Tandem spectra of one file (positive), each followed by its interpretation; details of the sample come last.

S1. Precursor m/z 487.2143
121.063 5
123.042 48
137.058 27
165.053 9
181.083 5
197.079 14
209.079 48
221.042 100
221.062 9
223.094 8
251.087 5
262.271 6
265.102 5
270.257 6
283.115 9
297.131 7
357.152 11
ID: Candidate ion formulas, none certain: C21H36NaO11+, score 0.65. Top candidate: [M+Na]+ of C21H36O11. Under C21H36NaO11+: fragment formulas: 357.152 C15H26NaO8+, 297.131 C13H22NaO6+, 283.115 C12H20NaO6+, 265.102 C21H13+, 251.087 C20H11+, 223.094 C10H16NaO4+, 221.042 C9H10NaO5+, 209.079 C9H14NaO4+, 197.079 C8H14NaO4+, 181.083 C8H14NaO3+, 165.053 C7H10NaO3+, 137.058 C6H10NaO2+, 123.042 C5H8NaO2+, 121.063 C6H10NaO+. Retention time: 883 s.

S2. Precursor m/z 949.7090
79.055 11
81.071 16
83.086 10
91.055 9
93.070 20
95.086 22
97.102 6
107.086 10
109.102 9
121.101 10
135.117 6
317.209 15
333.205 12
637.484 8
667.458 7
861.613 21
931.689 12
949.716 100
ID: Tentative composition C57H98NaO9+. Retention time: 898 s.
Peak assignments: 79.055 C6H7+ | 81.071 C6H9+ | 83.086 C6H11+ | 91.055 C7H7+ | 93.070 C7H9+ | 95.086 C7H11+ | 97.102 C7H13+ | 107.086 C8H11+ | 109.102 C8H13+ | 121.101 C9H13+ | 135.117 C10H15+ | 317.209 C18H30NaO3+ | 333.205 C18H30NaO4+ | 949.716 precursor

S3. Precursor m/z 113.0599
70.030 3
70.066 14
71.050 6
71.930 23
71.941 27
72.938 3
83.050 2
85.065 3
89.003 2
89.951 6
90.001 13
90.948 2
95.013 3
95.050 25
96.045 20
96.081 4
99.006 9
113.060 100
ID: Mass differences fit H2O to 95.050, CO to 85.065, C2H2O to 71.050. By mass alone: 95.050 C6H7O+, 85.065 C5H9O+, 83.050 C5H7O+. Retention time: 945 s.

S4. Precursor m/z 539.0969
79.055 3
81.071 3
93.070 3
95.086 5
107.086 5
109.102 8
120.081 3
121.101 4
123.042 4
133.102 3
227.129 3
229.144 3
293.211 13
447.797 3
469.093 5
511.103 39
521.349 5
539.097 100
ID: Tentative composition C30H19O10+. Estimated probability 0.79. Retention time: 761 s.
Peak assignments: 79.055 C6H7+ | 469.093 C27H17O8+ (C3H2O2 lost) | 511.103 C29H19O9+ (CO lost) | 539.097 precursor

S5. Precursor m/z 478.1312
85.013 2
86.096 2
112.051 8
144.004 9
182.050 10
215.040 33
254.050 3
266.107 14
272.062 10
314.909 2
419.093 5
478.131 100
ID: By mass alone: 112.051 C4H6N3O+, 86.096 C5H12N+. Retention time: 940 s.

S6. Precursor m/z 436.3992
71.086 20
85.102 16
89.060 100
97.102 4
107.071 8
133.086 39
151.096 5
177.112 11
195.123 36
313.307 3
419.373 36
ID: Likely 2-[2-[2-(2-hexadecoxyethoxy)ethoxy]ethoxy]ethanol, CCCCCCCCCCCCCCCCOCCOCCOCCOCCO or a close isomer (C24H50O5, [M+NH4]+). Estimated probability 0.72. Retention time: 915 s.
Peak assignments: 71.086 C5H11+ | 85.102 C6H13+ | 97.102 C7H13+ | 107.071 C4H11O3+ | 151.096 C6H15O4+ | 195.123 C8H19O5+ | 419.373 C24H51O5+ (NH3 lost)
Structure candidates for C24H50O5 [M+NH4]+, most likely first: 72% 2-[2-[2-(2-hexadecoxyethoxy)ethoxy]ethoxy]ethanol, CCCCCCCCCCCCCCCCOCCOCCOCCOCCO | 28% none of these

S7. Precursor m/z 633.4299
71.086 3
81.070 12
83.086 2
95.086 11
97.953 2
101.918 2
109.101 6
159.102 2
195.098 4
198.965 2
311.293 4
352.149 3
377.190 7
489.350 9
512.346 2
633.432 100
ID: By mass alone: 159.102 C8H15O3+, 109.101 C8H13+, 95.086 C7H11+, 83.086 C6H11+, 81.070 C6H9+, 71.086 C5H11+. Retention time: 908 s.

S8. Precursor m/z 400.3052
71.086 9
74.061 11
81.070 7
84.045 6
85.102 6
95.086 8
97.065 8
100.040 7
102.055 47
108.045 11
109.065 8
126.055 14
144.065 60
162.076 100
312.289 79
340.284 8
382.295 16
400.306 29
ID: C22H42NO5+; most likely C22H41NO5 as [M+H]+. No structure assigned. Estimated probability 0.71. Retention time: 842 s.
Peak assignments: 71.086 C5H11+ | 74.061 C3H8NO+ | 81.070 C6H9+ | 84.045 C4H6NO+ | 85.102 C6H13+ | 95.086 C7H11+ | 97.065 C6H9O+ | 100.040 C4H6NO2+ | 102.055 C4H8NO2+ | 108.045 C6H6NO+ | 109.065 C7H9O+ | 126.055 C6H8NO2+ | 144.065 C6H10NO3+ | 162.076 C6H12NO4+ | 382.295 C22H40NO4+ (H2O lost) | 400.306 precursor

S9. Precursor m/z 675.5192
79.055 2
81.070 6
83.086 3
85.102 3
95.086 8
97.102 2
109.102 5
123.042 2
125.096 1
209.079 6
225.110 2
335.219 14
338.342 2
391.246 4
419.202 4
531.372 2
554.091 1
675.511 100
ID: By mass alone: 125.096 C8H13O+, 109.102 C8H13+, 97.102 C7H13+, 95.086 C7H11+, 85.102 C6H13+, 83.086 C6H11+, 81.070 C6H9+, 79.055 C6H7+. Retention time: 897 s.

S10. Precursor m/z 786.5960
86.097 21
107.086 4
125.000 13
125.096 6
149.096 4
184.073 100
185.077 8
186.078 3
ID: By mass alone: 125.096 C8H13O+, 86.097 C5H12N+. Retention time: 801 s.

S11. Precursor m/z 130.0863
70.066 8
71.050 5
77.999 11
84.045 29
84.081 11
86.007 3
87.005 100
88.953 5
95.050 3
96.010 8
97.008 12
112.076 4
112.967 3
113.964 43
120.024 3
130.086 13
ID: C6H12NO2+; most likely C6H11NO2 as [M+H]+. No structure assigned. Much of the strong signal is not assigned to this ion. Retention time: 943 s.

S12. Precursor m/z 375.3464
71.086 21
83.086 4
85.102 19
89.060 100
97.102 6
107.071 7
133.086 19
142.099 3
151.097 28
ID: [M+H]+ of C22H46O4; a weak lead is 2-[2-(2-hexadecoxyethoxy)ethoxy]ethanol, CCCCCCCCCCCCCCCCOCCOCCOCCO or something close to it. Estimated probability 0.70. Retention time: 919 s.
Peak assignments: 71.086 C5H11+ | 85.102 C6H13+ | 97.102 C7H13+ | 107.071 C4H11O3+ | 151.097 C6H15O4+
Structure candidates for C22H46O4 [M+H]+, most likely first: 70% 2-[2-(2-hexadecoxyethoxy)ethoxy]ethanol, CCCCCCCCCCCCCCCCOCCOCCOCCO | 30% none of these

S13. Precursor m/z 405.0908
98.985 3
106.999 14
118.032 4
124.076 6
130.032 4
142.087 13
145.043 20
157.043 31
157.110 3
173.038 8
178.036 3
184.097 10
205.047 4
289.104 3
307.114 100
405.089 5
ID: [M+H]+ of C12H25N2O7PS2, probably CSSCCNC(=O)CCNC(=O)C(O)C(C)(C)COP(=O)(O)O. Estimated probability 0.74. Retention time: 948 s.
Peak assignments: 118.032 C4H8NOS+ | 124.076 C7H10NO+ | 142.087 C7H12NO2+ | 145.043 C5H9N2OS+ | 157.043 C6H9N2OS+ | 173.038 C6H9N2O2S+ | 184.097 C9H14NO3+ | 307.114 C12H23N2O3S2+ (piece *CC(C)(C)C(O)C(=O)NCCC(=O)NCCSSC) | 405.089 precursor
Structure candidates for C12H25N2O7PS2 [M+H]+, most likely first: 74% CSSCCNC(=O)CCNC(=O)C(O)C(C)(C)COP(=O)(O)O | 26% none of these

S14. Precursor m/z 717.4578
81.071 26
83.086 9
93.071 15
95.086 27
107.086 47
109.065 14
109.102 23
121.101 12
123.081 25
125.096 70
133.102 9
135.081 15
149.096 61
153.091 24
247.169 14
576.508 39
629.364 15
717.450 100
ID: Candidate ion formulas, none certain: C41H65O10+, score 0.54. Top candidate: [M+H]+ of C41H64O10. Under C41H65O10+: fragments: 247.169 C16H23O2+, 153.091 C9H13O2+, 149.096 C10H13O+, 135.081 C9H11O+, 133.102 C10H13+, 125.096 C8H13O+, 123.081 C8H11O+, 121.101 C9H13+, 109.102 C8H13+, 109.065 C7H9O+, 107.086 C8H11+, 95.086 C7H11+, 93.071 C7H9+, 83.086 C6H11+, 81.071 C6H9+. Retention time: 787 s.

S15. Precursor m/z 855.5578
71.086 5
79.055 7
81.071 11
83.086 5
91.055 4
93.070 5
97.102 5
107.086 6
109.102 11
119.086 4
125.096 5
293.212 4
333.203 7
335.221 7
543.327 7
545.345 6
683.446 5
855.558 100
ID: By mass alone: 125.096 C8H13O+, 119.086 C9H11+, 109.102 C8H13+, 107.086 C8H11+, 97.102 C7H13+, 93.070 C7H9+, 91.055 C7H7+, 83.086 C6H11+, 81.071 C6H9+, 79.055 C6H7+. Possible markers: 91.055 (benzyl or tropylium). Retention time: 852 s.

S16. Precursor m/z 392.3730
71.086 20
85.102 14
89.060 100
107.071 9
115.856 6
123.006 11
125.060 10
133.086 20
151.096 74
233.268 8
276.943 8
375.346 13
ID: [M+NH4]+ of C22H46O4; a weak lead is 2-[2-(2-hexadecoxyethoxy)ethoxy]ethanol, CCCCCCCCCCCCCCCCOCCOCCOCCO or something close to it. Likely class: Organooxygen compounds. Estimated probability 0.70. Retention time: 920 s.
Peak assignments: 71.086 C5H11+ | 85.102 C6H13+ | 107.071 C4H11O3+ | 151.096 C6H15O4+
Structure candidates for C22H46O4 [M+NH4]+, most likely first: 70% 2-[2-(2-hexadecoxyethoxy)ethoxy]ethanol, CCCCCCCCCCCCCCCCOCCOCCOCCO | 30% none of these

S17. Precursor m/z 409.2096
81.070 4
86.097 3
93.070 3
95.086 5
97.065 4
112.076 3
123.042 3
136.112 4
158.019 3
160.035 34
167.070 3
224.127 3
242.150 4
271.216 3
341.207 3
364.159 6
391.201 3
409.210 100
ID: Tentative composition C22H30N2NaO4+. Retention time: 752 s.

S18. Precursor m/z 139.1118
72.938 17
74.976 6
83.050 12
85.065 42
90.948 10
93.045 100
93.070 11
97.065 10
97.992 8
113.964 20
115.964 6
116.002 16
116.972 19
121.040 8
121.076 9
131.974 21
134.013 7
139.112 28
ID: C9H15O+; most likely C9H14O as [M+H]+. No structure assigned. Much of the strong signal is not assigned to this ion. Retention time: 949 s.

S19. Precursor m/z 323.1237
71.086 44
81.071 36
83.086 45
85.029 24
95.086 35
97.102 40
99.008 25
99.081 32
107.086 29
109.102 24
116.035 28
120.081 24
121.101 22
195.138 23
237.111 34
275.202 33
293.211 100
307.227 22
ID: By mass alone: 121.101 C9H13+, 120.081 C8H10N+, 116.035 C4H6NO3+, 109.102 C8H13+, 107.086 C8H11+, 99.081 C6H11O+, 99.008 C4H3O3+, 97.102 C7H13+, 95.086 C7H11+, 85.029 C4H5O2+, 83.086 C6H11+, 71.086 C5H11+. Possible markers: 120.081 (phenylalanine immonium). Retention time: 773 s.

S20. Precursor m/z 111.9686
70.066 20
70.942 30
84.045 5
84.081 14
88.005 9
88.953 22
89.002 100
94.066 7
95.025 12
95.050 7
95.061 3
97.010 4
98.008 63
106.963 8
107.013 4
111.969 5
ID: Unassigned. Retention time: 959 s.

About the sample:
Organism: Streptomyces clavuligerus
Mass spectrometer: Q Exactive
Run details: extract: methanol; genotype: nocE overexpression
Data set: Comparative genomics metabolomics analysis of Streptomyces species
